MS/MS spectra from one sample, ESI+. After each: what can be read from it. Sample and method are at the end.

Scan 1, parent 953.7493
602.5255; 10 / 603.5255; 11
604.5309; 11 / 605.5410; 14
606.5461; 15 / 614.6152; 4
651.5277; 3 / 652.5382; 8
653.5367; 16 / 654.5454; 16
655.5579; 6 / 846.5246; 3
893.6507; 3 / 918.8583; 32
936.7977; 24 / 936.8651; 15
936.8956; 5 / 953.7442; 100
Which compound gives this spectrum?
Composition C61H102NaO6+; not identified further. This ion alone may not settle the call. Elutes at 625 s.

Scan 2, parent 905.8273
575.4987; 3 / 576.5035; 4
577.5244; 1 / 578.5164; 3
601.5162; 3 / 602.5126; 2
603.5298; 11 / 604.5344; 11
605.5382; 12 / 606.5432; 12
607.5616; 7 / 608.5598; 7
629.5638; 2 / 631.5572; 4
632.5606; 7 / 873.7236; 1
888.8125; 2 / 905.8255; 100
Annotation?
Best ion formula, uncertain: C57H110NO6+. The selected precursor is its M+1 isotope peak. (p = 0.69). Elutes at 644 s.

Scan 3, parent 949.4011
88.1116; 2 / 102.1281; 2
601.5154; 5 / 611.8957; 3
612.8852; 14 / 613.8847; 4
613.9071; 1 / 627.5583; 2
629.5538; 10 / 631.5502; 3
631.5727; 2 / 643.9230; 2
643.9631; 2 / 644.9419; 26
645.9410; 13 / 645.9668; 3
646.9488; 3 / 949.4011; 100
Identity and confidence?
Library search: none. No formula scored well. By mass alone: 102.1281 C6H16N+, 88.1116 C5H14N+. Elutes at 645 s.

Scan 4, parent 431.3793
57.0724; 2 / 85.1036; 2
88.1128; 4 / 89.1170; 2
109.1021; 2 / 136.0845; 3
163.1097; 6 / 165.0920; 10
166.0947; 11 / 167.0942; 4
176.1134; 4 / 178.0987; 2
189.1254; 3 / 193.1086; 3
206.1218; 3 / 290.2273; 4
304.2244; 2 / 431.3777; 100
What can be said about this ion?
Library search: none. No formula scored well. By mass alone: 165.0920 C10H13O2+, 109.1021 C8H13+, 88.1128 C5H14N+. Elutes at 679 s.

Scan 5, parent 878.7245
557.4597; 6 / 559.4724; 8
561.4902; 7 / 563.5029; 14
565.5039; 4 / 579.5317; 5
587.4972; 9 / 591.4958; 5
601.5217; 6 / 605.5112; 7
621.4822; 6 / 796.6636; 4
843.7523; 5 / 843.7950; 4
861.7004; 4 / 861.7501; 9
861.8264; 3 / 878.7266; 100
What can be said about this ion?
Best ion formula, uncertain: C56H96NO6+. Likely class: Glycerolipids. (p = 0.76). Elutes at 585 s.

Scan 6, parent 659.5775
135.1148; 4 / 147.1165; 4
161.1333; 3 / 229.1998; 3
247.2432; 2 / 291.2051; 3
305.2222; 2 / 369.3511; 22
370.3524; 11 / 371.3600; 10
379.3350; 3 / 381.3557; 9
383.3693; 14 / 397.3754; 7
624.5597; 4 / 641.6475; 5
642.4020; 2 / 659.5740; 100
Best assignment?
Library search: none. No formula scored well. By mass alone: 161.1333 C12H17+, 147.1165 C11H15+. Elutes at 549 s.

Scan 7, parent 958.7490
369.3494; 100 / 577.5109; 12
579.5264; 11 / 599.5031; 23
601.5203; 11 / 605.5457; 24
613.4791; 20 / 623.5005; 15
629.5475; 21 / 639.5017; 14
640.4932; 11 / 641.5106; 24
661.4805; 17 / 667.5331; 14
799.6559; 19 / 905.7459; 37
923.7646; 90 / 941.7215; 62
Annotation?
Best ion formula, uncertain: C59H101NNaO7+. This ion alone may not settle the call. (p = 0.66). Elutes at 538 s.

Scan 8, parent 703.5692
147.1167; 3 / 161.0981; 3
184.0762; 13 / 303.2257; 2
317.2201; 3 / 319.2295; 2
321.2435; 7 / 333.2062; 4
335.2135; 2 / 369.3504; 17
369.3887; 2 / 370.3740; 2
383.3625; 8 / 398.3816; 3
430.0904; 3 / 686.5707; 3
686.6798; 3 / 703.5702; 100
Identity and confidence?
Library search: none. No formula scored well. By mass alone: 147.1167 C11H15+. Elutes at 585 s.

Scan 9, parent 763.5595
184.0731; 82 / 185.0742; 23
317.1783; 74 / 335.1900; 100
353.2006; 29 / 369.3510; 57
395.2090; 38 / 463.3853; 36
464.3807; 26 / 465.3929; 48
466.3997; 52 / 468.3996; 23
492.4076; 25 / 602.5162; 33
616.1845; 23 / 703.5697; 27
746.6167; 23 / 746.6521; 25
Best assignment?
Tentatively the lipid PC 32:2;O (C40H76NO9P, [M+NH4]+). (p = 0.59). Elutes at 562 s.

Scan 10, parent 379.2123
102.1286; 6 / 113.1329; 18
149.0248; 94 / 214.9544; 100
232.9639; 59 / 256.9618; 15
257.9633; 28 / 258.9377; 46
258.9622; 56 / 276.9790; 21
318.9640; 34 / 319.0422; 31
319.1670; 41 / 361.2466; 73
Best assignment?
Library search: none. No formula scored well. By mass alone: 113.1329 C8H17+, 102.1286 C6H16N+. Elutes at 697 s.

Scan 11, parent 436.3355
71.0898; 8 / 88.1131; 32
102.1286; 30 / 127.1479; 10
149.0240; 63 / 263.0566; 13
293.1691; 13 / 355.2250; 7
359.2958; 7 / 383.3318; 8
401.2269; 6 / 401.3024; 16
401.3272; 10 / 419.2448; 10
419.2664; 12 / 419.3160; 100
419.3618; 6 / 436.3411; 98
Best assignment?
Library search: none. No formula scored well. By mass alone: 127.1479 C9H19+, 102.1286 C6H16N+, 88.1131 C5H14N+. Elutes at 868 s.

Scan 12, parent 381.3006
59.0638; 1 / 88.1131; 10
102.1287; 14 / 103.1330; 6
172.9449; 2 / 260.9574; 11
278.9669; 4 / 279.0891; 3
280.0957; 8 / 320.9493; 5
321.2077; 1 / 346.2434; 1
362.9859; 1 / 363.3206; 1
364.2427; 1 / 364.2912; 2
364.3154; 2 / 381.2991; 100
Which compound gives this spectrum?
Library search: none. No formula scored well. By mass alone: 102.1287 C6H16N+, 88.1131 C5H14N+. Elutes at 768 s.

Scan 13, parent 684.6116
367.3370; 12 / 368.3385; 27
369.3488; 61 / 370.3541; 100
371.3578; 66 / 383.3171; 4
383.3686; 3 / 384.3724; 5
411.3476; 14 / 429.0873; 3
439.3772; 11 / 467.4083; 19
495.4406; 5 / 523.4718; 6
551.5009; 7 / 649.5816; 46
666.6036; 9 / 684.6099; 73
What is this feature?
Composition C41H82NO6+; not identified further. Elutes at 550 s.

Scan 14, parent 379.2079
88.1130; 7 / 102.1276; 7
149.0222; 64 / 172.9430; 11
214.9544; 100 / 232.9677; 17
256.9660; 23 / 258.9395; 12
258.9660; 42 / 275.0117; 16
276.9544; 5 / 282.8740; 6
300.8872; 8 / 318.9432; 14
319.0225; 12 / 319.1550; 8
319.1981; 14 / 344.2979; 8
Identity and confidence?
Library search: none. No formula scored well. By mass alone: 102.1276 C6H16N+, 88.1130 C5H14N+. Elutes at 848 s.

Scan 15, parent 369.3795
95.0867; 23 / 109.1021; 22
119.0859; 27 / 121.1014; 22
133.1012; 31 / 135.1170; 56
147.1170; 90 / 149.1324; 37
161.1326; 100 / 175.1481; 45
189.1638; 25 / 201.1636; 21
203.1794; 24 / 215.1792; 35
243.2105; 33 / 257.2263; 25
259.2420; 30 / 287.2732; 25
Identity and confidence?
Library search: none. No formula scored well. By mass alone: 161.1326 C12H17+, 149.1324 C11H17+, 147.1170 C11H15+, 135.1170 C10H15+, 133.1012 C10H13+, 121.1014 C9H13+, 119.0859 C9H11+, 109.1021 C8H13+. Elutes at 557 s.

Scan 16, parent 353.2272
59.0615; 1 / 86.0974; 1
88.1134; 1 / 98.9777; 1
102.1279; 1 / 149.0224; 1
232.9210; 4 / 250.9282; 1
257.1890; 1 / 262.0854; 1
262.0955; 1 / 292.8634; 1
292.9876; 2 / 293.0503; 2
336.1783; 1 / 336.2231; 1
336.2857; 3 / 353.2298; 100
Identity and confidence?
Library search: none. No formula scored well. By mass alone: 102.1279 C6H16N+, 86.0974 C5H12N+. Elutes at 845 s.

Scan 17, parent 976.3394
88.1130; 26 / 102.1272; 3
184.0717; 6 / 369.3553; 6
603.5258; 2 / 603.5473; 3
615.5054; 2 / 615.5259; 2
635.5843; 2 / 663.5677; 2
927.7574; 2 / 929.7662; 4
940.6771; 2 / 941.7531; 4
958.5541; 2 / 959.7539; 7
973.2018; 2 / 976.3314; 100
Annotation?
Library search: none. No formula scored well. By mass alone: 102.1272 C6H16N+, 88.1130 C5H14N+. Elutes at 566 s.

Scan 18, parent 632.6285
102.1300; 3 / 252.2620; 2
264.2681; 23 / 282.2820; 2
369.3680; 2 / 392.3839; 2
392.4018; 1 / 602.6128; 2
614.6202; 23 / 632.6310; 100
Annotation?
Best ion formula, uncertain: C42H82NO2+. A better scan would help confirm this. Elutes at 597 s.

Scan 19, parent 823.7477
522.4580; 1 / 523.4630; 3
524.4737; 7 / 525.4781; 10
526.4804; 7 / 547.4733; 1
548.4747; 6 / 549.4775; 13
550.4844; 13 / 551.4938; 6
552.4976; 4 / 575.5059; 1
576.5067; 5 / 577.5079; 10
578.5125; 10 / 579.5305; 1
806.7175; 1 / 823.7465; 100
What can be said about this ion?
Best ion formula, uncertain: C50H99N2O6+. (p = 0.58). Elutes at 610 s.

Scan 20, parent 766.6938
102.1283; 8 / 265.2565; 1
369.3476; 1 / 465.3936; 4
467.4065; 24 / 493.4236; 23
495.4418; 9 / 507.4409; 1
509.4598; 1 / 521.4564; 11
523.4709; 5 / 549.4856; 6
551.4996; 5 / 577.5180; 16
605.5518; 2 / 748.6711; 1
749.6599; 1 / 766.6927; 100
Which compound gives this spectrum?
Composition C47H92NO6+; not identified further. Likely class: Glycerolipids. (p = 1.00). Elutes at 593 s.

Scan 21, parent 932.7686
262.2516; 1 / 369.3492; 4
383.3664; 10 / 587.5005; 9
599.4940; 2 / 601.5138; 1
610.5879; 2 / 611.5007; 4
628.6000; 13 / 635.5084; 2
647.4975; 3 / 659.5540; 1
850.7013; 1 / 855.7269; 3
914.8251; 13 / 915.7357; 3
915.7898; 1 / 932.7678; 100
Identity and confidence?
Best ion formula, uncertain: C60H102NO6+. Likely class: Glycerolipids. (p = 0.83). Elutes at 604 s.

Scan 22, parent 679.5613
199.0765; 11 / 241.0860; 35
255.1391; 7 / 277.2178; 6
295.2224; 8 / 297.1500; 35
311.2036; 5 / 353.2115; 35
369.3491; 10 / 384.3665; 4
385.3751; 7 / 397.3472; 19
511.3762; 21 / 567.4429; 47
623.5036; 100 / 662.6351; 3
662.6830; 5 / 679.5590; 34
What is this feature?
Best ion formula, uncertain: C43H76NaO4+. This ion alone may not settle the call. (p = 0.59). Elutes at 580 s.

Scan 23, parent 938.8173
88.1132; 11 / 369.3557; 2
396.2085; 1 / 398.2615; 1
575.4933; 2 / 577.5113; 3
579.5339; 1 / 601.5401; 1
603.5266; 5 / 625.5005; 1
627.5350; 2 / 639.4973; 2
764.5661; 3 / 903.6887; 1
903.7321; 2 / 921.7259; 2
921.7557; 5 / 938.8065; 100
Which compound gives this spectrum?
Best ion formula, uncertain: C60H108NO6+. (p = 0.76). Elutes at 596 s.

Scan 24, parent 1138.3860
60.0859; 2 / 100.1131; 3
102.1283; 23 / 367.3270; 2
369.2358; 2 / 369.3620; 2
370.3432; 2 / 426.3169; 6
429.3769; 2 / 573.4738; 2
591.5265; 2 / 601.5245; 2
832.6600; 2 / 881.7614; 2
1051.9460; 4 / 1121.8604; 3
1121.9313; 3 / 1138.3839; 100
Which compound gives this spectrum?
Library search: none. No formula scored well. By mass alone: 102.1283 C6H16N+, 100.1131 C6H14N+. Elutes at 597 s.

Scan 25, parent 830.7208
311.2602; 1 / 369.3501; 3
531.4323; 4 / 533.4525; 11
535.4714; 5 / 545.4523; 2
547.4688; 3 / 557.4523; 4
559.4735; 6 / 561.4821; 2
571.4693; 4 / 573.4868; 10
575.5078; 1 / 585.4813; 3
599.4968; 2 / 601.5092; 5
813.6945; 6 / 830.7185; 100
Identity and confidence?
Composition C52H96NO6+; not identified further. Likely class: Glycerolipids. (p = 0.99). Elutes at 593 s.

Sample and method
Method: reversed phase LC-QTOF
Run type: pooled QC
Title: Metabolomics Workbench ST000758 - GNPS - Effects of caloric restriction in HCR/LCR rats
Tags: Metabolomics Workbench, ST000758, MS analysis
